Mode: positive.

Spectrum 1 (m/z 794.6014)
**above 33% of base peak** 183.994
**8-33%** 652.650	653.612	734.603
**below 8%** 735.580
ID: Best ion formula, uncertain: C46H85NO7P+. This scan alone may not settle the call. RT 56.6 min.

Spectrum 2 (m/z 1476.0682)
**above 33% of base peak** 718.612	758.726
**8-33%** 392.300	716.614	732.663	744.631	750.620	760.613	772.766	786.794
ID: Best ion formula, uncertain: C84H153N2O14P2+. Another ion of the same compound would help confirm this. Much of the strong signal is not assigned to this ion. RT 56.6 min.

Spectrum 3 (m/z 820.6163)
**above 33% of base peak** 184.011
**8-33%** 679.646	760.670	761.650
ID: Best ion formula, uncertain: C48H87NO7P+. This scan alone may not settle the call. Much of the strong signal is not assigned to this ion. RT 56.7 min.

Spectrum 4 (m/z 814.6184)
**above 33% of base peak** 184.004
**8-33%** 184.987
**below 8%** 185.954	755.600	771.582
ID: Best ion formula, uncertain: C46H87NO8P+. The selected precursor is its M+2 isotope peak. RT 56.7 min.

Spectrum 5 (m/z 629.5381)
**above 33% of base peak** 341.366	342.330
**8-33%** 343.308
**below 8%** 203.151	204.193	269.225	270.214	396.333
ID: Best ion formula, uncertain: C41H71O4+. The selected precursor is its M+2 isotope peak. RT 56.8 min.

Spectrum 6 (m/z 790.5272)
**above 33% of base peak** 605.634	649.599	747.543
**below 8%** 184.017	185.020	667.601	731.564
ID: Best ion formula, uncertain: C43H78NNaO8P+. This scan alone may not settle the call. Much of the strong signal is not assigned to this ion. RT 56.9 min.

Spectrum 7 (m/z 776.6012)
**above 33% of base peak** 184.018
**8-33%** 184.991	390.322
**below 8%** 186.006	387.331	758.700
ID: Best ion formula, uncertain: C46H82NO8+. This scan alone may not settle the call. Much of the strong signal is not assigned to this ion. RT 57.0 min.

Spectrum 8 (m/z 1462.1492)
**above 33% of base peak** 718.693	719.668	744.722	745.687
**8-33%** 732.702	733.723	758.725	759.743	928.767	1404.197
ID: The ion is C80H164N2NaO14P2+. Another ion of the same compound would help confirm this. Much of the strong signal is not assigned to this ion. RT 57.0 min.

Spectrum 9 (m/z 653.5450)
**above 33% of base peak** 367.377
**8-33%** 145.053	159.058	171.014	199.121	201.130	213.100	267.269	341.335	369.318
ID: The ion is C43H73O4+. This scan alone may not settle the call. RT 57.1 min.

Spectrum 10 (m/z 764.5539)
**above 33% of base peak** 378.314	387.312 [C25H41NO2+•]	404.309
**8-33%** 746.638
**below 8%** 184.016	280.308	361.309 [C24H41O2+]	623.599
ID: The ion is C44H79NO7P+. This scan alone may not settle the call. RT 57.1 min.

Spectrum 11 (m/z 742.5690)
**above 33% of base peak** 146.982 [C2H5NaO4P+]	537.523 [C35H69O3+]	683.498 [C37H73NaO7P+ (loss of C3H9N)]
**8-33%** 184.073	559.505
**below 8%** 239.237	742.572 [C40H82NNaO7P+ (precursor)]
ID: Best ion formula, uncertain: C40H82NNaO7P+. Likely class: Glycerophospholipids. RT 57.2 min.

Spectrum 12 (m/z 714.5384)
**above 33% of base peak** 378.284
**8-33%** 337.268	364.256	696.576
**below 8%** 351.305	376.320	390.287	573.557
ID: Best ion formula, uncertain: C40H77NO7P+. RT 57.2 min.

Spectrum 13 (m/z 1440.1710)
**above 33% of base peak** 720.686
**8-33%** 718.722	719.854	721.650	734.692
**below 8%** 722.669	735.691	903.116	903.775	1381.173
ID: Best ion formula, uncertain: C80H165N2O14P2+. Another ion of the same compound would help confirm this. Much of the strong signal is not assigned to this ion. RT 57.3 min.

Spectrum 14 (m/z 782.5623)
**above 33% of base peak** 184.073	627.534
**8-33%** 146.982 [C2H5NaO4P+]	341.305 [C21H41O3+]	577.518	599.501
**below 8%** 95.085 [C7H11+]	203.179 [C15H23+]	641.550	723.493 [C39H73NaO8P+ (loss of C3H9N)]
ID: Best ion formula, uncertain: C42H82NNaO8P+. RT 57.3 min.

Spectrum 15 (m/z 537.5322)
**above 33% of base peak** 282.279 [C18H36NO+]	299.305 [C18H39N2O+]
**8-33%** 281.295 [C18H37N2+]
**below 8%** 283.282	537.535 [C34H69N2O2+ (precursor)]
ID: Tentatively N-[2-(hexadecanoylamino)ethyl]hexadecanamide, CCCCCCCCCCCCCCCC(=O)NCCNC(=O)CCCCCCCCCCCCCCC or a related isomer (C34H68N2O2, [M+H]+). RT 57.4 min.
Ranked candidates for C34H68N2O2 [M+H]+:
- 68% N-[2-(hexadecanoylamino)ethyl]hexadecanamide, CCCCCCCCCCCCCCCC(=O)NCCNC(=O)CCCCCCCCCCCCCCC
- 32% other

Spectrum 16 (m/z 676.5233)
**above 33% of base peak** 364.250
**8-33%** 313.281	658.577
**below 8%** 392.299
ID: The ion is C37H75NO7P+. This scan alone may not settle the call. RT 57.4 min.

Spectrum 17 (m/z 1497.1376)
**above 33% of base peak** 184.073 [C5H15NO4P+]
**8-33%** 185.076	186.078
**below 8%** 103.966	425.494	559.440	760.881	864.560	1056.976	1466.120
ID: Best ion formula, uncertain: C82H164NO17P2+. This scan alone may not settle the call. RT 57.4 min.

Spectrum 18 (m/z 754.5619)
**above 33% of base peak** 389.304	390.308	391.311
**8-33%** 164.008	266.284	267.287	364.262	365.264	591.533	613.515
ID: Formula: undetermined. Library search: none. RT 57.4 min.

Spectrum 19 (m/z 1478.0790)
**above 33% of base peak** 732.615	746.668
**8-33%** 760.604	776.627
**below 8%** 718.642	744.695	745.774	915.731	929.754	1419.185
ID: Best ion formula, uncertain: C82H156N2NaO14P2+. Another ion of the same compound would help confirm this. Much of the strong signal is not assigned to this ion. RT 57.6 min.

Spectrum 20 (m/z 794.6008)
**above 33% of base peak** 184.038 [C11H6NO2+]
**8-33%** 526.435	653.685	734.658	735.656
**below 8%** 508.478
ID: A weak lead: PC 38:3, C46H86NO8P, [M+H-H2O]+. This scan alone may not settle the call. RT 57.7 min.

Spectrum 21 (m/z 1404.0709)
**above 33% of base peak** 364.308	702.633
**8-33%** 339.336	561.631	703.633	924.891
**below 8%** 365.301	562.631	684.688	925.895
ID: The ion is C78H153N2O14P2+. Another ion of the same compound would help confirm this. Much of the strong signal is not assigned to this ion. RT 57.7 min.

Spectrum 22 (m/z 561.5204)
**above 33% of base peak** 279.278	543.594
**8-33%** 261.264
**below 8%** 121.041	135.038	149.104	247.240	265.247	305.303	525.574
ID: Best ion formula, uncertain: C37H69O3+. This scan alone may not settle the call. Much of the strong signal is not assigned to this ion. RT 57.7 min.

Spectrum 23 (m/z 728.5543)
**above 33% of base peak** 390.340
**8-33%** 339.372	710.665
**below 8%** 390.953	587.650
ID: Best ion formula, uncertain: C41H79NO7P+. This scan alone may not settle the call. RT 57.8 min.

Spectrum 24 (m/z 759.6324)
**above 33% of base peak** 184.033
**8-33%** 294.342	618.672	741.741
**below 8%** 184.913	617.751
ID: Best ion formula, uncertain: C43H88N2O6P+. This scan alone may not settle the call. RT 57.9 min.

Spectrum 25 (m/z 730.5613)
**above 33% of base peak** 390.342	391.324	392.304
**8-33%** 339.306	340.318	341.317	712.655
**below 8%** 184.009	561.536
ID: A weak lead: PE 36:1, C41H80NO8P, [M+H-H2O]+. The selected precursor is its M+2 isotope peak. RT 57.9 min.

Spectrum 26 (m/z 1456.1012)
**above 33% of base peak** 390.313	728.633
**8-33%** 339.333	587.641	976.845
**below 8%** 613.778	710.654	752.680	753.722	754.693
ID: Best ion formula, uncertain: C82H157N2O14P2+. Another ion of the same compound would help confirm this. Much of the strong signal is not assigned to this ion. RT 58.0 min.

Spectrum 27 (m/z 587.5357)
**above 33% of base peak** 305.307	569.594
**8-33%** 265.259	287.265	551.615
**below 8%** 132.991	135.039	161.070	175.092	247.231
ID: Best ion formula, uncertain: C39H71O3+. This scan alone may not settle the call. Much of the strong signal is not assigned to this ion. RT 58.0 min.

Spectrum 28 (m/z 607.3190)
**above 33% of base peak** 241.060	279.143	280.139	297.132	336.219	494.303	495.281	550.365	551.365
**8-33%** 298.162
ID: Best ion formula, uncertain: C33H51O6P2+. The selected precursor is its M+2 isotope peak. RT 58.0 min.

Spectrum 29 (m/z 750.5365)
**above 33% of base peak** 164.008 [C2H8NNaO4P+]	184.073	707.498 [C39H73NaO7P+ (loss of C2H5N)]
**8-33%** 120.966	185.077	186.077	441.237 [C21H39NaO6P+]	587.539	609.520 [C39H70NaO3+]	750.539 [C41H78NNaO7P+ (precursor)]
ID: Best ion formula, uncertain: C41H78NNaO7P+. Likely class: Glycerophospholipids. This scan alone may not settle the call. RT 58.0 min.

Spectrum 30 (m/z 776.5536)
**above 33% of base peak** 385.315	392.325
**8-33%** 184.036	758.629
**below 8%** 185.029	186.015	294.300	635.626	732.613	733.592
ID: Best ion formula, uncertain: C45H79NO7P+. This scan alone may not settle the call. RT 58.1 min.

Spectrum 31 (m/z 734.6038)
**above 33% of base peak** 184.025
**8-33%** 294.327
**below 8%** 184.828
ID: Best ion formula, uncertain: C41H85NO7P+. This scan alone may not settle the call. RT 58.1 min.

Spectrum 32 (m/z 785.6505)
**above 33% of base peak** 184.002	725.609	726.591
**8-33%** 601.585	602.588 [C40H76NO2+]	767.786
**below 8%** 184.965	630.669	644.746
ID: Probably SM 40:2;O2, C45H89N2O6P, as [M+H]+. RT 58.1 min.

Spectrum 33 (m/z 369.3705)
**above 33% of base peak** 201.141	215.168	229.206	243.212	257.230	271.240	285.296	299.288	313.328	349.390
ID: Best ion formula, uncertain: C24H49O2+. Much of the strong signal is not assigned to this ion. RT 58.1 min.

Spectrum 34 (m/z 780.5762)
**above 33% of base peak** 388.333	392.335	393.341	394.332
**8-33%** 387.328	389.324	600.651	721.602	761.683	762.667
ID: Best ion formula, uncertain: C45H81NO7P+. The selected precursor is its M+2 isotope peak. RT 58.4 min.

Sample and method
Organism: Homo sapiens
Mass spectrometer: LTQ Orbitrap Velos
Preparation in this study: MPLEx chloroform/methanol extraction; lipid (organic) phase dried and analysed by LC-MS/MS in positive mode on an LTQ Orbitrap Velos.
Method: lipidomics, positive mode
Material: Calu-3 2B4 cells
Treatment: icMERS-CoV infection
Time: 12 hours
Data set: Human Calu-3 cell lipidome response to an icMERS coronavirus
